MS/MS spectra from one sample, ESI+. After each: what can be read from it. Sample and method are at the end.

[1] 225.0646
179.059:100[C12H7N2+ (loss of CH2O2)] 180.061:22 207.054:13[C13H7N2O+ (loss of H2O)] 197.070:8[C12H9N2O+ (loss of CO)] 152.047:7 171.057:5 208.053:3 153.046:3 146.061:3 209.107:3 181.072:3 130.041:3 198.085:3 97.002:3 225.066:3[precursor] 113.070:2 146.098:2 170.056:2
Best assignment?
Likely phenazine-1-carboxylic acid, O=C(O)c1cccc2nc3ccccc3nc12 (C13H8N2O2, [M+H]+). Retention 312 s.
Chance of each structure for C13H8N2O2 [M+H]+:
phenazine-1-carboxylic acid, O=C(O)c1cccc2nc3ccccc3nc12 0.80
not listed 0.20

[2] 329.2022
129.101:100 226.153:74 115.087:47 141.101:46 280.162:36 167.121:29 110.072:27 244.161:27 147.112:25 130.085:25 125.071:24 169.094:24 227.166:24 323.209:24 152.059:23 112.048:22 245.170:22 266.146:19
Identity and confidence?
Small ions: 147.112 C6H15N2O2+, 115.087 C5H11N2O+. Retention 185 s.

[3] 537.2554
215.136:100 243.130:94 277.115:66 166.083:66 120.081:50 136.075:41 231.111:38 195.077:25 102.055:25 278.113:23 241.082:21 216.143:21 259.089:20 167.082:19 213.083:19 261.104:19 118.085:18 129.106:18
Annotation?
Small ions: 120.081 C8H10N+, 118.085 C5H12NO2+, 102.055 C4H8NO2+. Possible markers: 120.081 (phenylalanine immonium). Retention 234 s.

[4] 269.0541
179.059:100[C12H7N2+ (loss of C2H2O4)] 180.063:17 223.045:13 251.043:10 207.033:7 194.052:7 224.052:7 165.070:6[C13H9+] 97.991:6 155.066:6 159.067:6 252.044:6 152.004:6 98.064:5 187.019:5 184.083:5 206.047:5 269.056:5[precursor]
Annotation?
Tentatively Phenazine-1,6-dicarboxylic acid, O=C(O)c1cccc2nc3c(C(=O)O)cccc3nc12 or a related isomer (C14H8N2O4, [M+H]+). Retention 283 s.
Chance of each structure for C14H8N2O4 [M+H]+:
Phenazine-1,6-dicarboxylic acid, O=C(O)c1cccc2nc3c(C(=O)O)cccc3nc12 0.15
phenazine-1,8-dicarboxylic acid, O=C(O)c1ccc2nc3cccc(C(=O)O)c3nc2c1 0.08
phenazine-1,9-dicarboxylic acid, O=C(O)c1cccc2nc3cccc(C(=O)O)c3nc12 0.07
not listed 0.70

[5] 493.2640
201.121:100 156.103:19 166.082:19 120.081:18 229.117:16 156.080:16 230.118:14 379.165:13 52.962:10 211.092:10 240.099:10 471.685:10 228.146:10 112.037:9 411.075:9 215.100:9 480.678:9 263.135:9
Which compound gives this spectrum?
Small ions: 156.080 C11H10N+, 120.081 C8H10N+. Possible markers: 120.081 (phenylalanine immonium). Retention 266 s.

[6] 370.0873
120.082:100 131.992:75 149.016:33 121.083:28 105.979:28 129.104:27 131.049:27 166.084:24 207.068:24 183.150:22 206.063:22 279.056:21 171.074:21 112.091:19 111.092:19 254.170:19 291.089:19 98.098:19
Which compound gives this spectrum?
Small ions: 111.092 C6H11N2+. Retention 229 s.

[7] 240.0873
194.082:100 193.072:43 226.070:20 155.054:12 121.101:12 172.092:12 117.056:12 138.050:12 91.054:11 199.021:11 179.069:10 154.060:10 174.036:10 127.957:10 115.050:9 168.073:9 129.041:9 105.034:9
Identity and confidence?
Neutral losses: CH2O2 to 194.082. Small ions: 91.054 C7H7+. Retention 266 s.

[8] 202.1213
159.067:100[C10H9NO+•] 160.073:22 202.121:12[precursor] 158.058:8 130.066:5[C9H8N+ (loss of C4H8O)] 184.073:4 172.075:4 161.072:3 168.084:3 185.073:3 131.049:2 73.884:2 118.067:2 111.082:2 141.067:2 141.973:2 120.047:2 146.068:2
Which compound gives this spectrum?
Likely formula C13H15NO ([M+H]+, ion C13H16NO+). This scan alone may not settle the call. Retention 269 s.
Chance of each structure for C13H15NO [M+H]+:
2-butyl-1H-quinolin-4-one, CCCCc1cc(=O)c2ccccc2[nH]1 0.34
not listed 0.66

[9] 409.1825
188.070:100[C11H10NO2+] 205.094:30 146.059:29[C9H8NO+] 189.071:15 149.134:14 136.075:14[C8H10NO+] 204.039:14[C9H6N3O3+] 262.026:11 169.081:10 110.070:10[C5H8N3+] 160.077:10 144.079:9[C10H10N+] 171.056:9 210.962:8 354.246:8 159.094:8 131.079:8 369.137:8
What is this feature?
Likely formula C22H24N4O4 ([M+H]+, ion C22H25N4O4+). This scan alone may not settle the call. Retention 100 s.

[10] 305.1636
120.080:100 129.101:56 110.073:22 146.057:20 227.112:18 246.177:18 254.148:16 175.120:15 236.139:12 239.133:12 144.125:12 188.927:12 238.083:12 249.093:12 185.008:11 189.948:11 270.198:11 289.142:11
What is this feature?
Small ions: 120.080 C8H10N+. Possible markers: 120.080 (phenylalanine immonium). Retention 199 s.

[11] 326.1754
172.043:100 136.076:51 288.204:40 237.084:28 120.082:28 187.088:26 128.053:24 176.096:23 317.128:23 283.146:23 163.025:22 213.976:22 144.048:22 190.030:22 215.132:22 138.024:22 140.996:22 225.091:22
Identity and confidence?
Small ions: 136.076 C8H10NO+. Possible markers: 136.076 (tyrosine immonium). Retention 239 s.

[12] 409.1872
188.069:100[C11H10NO2+] 146.059:23[C9H8NO+] 341.233:17 288.044:17 373.266:15 120.080:15[C8H10N+] 323.232:14 228.086:14 205.097:13[C11H13N2O2+] 115.058:13 261.053:12[C17H9O3+] 236.029:12 147.058:11 160.079:11 198.898:11 227.052:10 136.078:10 137.075:10
What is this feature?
Likely formula C22H24N4O4 ([M+H]+, ion C22H25N4O4+). This scan alone may not settle the call. Retention 102 s.

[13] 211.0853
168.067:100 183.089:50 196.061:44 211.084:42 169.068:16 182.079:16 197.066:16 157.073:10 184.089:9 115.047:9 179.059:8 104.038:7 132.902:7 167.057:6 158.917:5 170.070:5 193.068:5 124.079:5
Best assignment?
Ion formula C13H11N2O+; adduct and structure open. This scan alone may not settle the call. Retention 93 s.

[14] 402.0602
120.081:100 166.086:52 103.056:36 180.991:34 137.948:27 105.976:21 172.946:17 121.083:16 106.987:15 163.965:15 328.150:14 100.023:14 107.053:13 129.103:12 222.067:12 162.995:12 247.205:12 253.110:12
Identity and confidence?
Small ions: 120.081 C8H10N+. Possible markers: 120.081 (phenylalanine immonium). Retention 258 s.

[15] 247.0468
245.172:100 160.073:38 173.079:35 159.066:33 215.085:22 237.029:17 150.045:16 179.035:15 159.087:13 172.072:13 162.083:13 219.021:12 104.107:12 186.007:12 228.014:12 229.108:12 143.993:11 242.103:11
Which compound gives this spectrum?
Ion formula C13H8N2NaO2+; adduct and structure open. Another ion of the same compound would help confirm this. Some main peaks are unassigned, so the spectrum may be mixed. Retention 314 s.

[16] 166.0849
103.055:100[C8H7+ (loss of CH5NO2)] 120.079:83[C8H10N+ phenylalanine immonium] 121.086:21 102.045:19 91.055:18[C7H7+ benzyl/tropylium] 93.069:16[C7H9+ (loss of C2H3NO2)] 124.088:15 104.065:13 110.035:11[C6H6O2+•] 106.064:11[C7H8N+ (loss of C2H4O2)] 119.073:10[C8H9N+•] 98.956:10 96.043:8[C5H6NO+ (loss of C4H6O)] 94.065:7[C6H8N+ (loss of C3H4O2)]
Identity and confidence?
Likely Phenylalanine, NC(Cc1ccccc1)C(=O)O (C9H11NO2, [M+H]+). Likely class: Carboxylic acids and derivatives. Retention 62 s.
Chance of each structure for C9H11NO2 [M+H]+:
Phenylalanine, NC(Cc1ccccc1)C(=O)O 0.88
not listed 0.12

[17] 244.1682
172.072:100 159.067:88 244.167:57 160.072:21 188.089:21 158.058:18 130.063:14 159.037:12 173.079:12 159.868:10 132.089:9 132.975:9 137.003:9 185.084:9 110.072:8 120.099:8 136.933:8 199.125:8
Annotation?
Likely formula C16H21NO ([M+H]+, ion C16H22NO+). Some main peaks are unassigned, so the spectrum may be mixed. Retention 286 s.

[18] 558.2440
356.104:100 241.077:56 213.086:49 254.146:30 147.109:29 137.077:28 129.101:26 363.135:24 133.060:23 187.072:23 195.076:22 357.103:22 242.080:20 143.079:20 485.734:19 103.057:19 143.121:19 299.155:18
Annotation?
Unknown. Retention 228 s.

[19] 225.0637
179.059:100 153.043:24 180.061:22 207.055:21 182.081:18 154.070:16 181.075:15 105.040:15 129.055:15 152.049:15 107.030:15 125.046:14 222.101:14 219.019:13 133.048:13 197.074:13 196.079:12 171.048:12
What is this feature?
Tentatively phenazine-1-carboxylic acid, O=C(O)c1cccc2nc3ccccc3nc12 or a related isomer (C13H8N2O2, [M+H]+). Some main peaks are unassigned, so the spectrum may be mixed. Retention 278 s.

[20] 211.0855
168.067:100[C11H8N2+•] 196.062:52[C12H8N2O+•] 211.085:52[precursor] 183.091:48[C12H11N2+ (loss of CO)] 169.072:20 182.085:19 197.067:16 184.095:15 110.071:12 162.899:7 136.932:7 181.075:7[C12H9N2+ (loss of CH2O)] 91.056:7 154.933:7 118.052:7 146.055:7 152.042:7 102.045:6
Which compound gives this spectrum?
Likely formula C13H10N2O ([M+H]+, ion C13H11N2O+). This scan alone may not settle the call. Retention 62 s.
Chance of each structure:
Pyocyanin, C[n+]1c2ccccc2nc2c([O-])cccc21 as [M+H]+ 0.19
C[n+]1c2ccccc2nc2cc(O)ccc21 as [M]+ 0.09
not listed 0.72

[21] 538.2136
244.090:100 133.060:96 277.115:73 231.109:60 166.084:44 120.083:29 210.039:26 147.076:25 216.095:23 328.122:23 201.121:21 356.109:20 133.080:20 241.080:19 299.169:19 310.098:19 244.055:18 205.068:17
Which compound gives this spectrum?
Small ions: 147.076 C5H11N2O3+. Formula candidates: C26H33N3NaO8+, score 0.08. Retention 198 s.

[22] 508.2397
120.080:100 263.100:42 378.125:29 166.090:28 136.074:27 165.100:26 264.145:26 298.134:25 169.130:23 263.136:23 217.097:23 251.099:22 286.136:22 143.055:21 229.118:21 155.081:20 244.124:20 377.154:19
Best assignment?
Small ions: 120.080 C8H10N+. Possible markers: 120.080 (phenylalanine immonium). Retention 232 s.

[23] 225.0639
179.059:100[C12H7N2+ (loss of CH2O2)] 152.048:28[C11H6N+ (loss of C2H3NO2)] 180.064:19 207.048:15 184.066:10 178.039:10 182.075:10 97.991:9 118.067:9 121.084:9 103.057:9 122.044:9 153.105:9 202.061:9 98.096:8 112.023:8 153.043:8 170.062:8
Annotation?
[M+H]+ of C13H8N2O2; best candidate, uncertain: phenazine-1-carboxylic acid, O=C(O)c1cccc2nc3ccccc3nc12. Retention 238 s.
Chance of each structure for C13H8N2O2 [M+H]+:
phenazine-1-carboxylic acid, O=C(O)c1cccc2nc3ccccc3nc12 0.58
not listed 0.42

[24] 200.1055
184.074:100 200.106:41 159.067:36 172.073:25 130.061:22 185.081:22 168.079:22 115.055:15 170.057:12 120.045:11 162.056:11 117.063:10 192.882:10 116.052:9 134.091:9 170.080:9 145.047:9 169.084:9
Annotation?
Formula candidates: C13H14NO+, score 0.42. Retention 264 s.

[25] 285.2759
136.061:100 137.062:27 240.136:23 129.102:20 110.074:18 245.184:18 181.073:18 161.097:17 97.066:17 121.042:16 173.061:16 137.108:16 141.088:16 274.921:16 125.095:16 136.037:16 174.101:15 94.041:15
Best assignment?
Unknown. Retention 183 s.

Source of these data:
Sample origin: Homo sapiens
MS platform: maXis
Treatment: culture in medium at set pH
Clinical group: cystic fibrosis
Dose: pH 8.5
Material: cystic fibrosis sputum
Data set: WinCF pH Experiment Dec 2015
Repository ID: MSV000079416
